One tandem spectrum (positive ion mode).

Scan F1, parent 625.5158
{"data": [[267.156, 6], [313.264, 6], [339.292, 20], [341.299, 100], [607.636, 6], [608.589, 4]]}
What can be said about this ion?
The ion is C41H69O4+. A better scan would help confirm this. Much of the strong signal is not assigned to this ion. Observed at 47.8 min.

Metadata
Species: Homo sapiens
Acquired on: LTQ Orbitrap Velos
Run details: method: lipidomics, positive mode; treatment: MERS-CoV delta4b mutant infection; time: 3 hours; material: Calu-3 2B4 cells
Data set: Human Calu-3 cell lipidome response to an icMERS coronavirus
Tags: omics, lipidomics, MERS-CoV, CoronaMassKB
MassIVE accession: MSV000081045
